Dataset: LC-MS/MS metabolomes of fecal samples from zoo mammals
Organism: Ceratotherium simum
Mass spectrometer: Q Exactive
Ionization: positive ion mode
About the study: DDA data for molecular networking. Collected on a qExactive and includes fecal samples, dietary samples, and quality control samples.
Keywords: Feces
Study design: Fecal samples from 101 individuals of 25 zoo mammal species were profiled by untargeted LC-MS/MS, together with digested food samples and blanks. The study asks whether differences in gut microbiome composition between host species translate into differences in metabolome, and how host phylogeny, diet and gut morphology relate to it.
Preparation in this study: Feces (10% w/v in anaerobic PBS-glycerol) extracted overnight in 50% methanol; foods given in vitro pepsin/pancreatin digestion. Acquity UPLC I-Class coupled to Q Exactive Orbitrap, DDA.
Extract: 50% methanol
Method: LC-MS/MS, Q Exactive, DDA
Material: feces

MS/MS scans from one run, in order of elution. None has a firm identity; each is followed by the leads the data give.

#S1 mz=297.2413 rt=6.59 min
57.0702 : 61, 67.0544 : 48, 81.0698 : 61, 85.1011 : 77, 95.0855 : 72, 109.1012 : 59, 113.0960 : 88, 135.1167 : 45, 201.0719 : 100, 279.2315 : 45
The ion is C18H33O3+. Estimated probability 1.00.
Assigned peaks: m/z 279.2315 C18H31O2+ (H2O lost); m/z 135.1167 C10H15+; m/z 113.0960 C7H13O+; m/z 109.1012 C8H13+; m/z 95.0855 C7H11+; m/z 85.1011 C6H13+; m/z 81.0698 C6H9+; m/z 67.0544 C5H7+; m/z 57.0702 C4H9+

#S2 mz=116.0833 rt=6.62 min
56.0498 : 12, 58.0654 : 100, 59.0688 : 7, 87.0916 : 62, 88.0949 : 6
Small ions: 58.0654 C3H8N+, 56.0498 C3H6N+.

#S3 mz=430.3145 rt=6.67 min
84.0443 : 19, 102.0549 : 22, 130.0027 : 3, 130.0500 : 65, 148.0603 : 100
[M+H]+ of C23H43NO6; a weak lead is 2-(12-hydroxyoctadecanoylamino)pentanedioic acid, CCCCCCC(O)CCCCCCCCCCC(=O)NC(CCC(=O)O)C(=O)O or something close to it. Class: Carboxylic acids and derivatives. Estimated probability 0.53.
Assigned peaks: m/z 148.0603 C5H10NO4+; m/z 130.0500 C5H8NO3+; m/z 102.0549 C4H8NO2+; m/z 84.0443 C4H6NO+
Chance of each structure for C23H43NO6 [M+H]+: 2-(12-hydroxyoctadecanoylamino)pentanedioic acid, CCCCCCC(O)CCCCCCCCCCC(=O)NC(CCC(=O)O)C(=O)O (0.33); 3-hydroxyoctadecanoyl glutamic acid, CCCCCCCCCCCCCCCC(O)CC(=O)NC(CCC(=O)O)C(=O)O (in silico) (0.06); not listed (0.61)

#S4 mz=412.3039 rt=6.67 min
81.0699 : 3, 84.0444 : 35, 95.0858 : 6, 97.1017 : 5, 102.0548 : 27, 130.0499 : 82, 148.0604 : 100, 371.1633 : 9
Tentatively the lipid FA 18:1 amide of glutamic acid (C23H41NO5, [M+H]+). Estimated probability 0.52.
Assigned peaks: m/z 148.0604 C5H10NO4+; m/z 130.0499 C5H8NO3+; m/z 102.0548 C4H8NO2+; m/z 97.1017 C7H13+; m/z 95.0858 C7H11+; m/z 84.0444 C4H6NO+

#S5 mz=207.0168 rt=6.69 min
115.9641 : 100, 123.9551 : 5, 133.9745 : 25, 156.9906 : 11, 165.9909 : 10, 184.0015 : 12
Likely inorganic or metal-containing ion. Estimated probability 0.80.

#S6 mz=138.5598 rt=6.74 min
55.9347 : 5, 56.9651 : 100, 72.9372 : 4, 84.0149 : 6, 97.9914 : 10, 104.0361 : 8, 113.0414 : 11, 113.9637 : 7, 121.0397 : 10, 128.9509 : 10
Likely inorganic or metal-containing ion. This scan alone may not settle the call. Estimated probability 0.78.

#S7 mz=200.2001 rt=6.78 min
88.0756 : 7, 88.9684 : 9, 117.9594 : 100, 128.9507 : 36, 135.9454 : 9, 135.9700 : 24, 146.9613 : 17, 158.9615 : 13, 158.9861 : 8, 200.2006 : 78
The ion is C12H26NO+. Some main peaks are unassigned, so the spectrum may be mixed.

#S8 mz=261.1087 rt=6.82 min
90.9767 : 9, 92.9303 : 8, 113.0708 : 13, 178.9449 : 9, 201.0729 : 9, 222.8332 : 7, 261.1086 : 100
Tentative composition C13H18NaO4+. This ion alone may not settle the call.
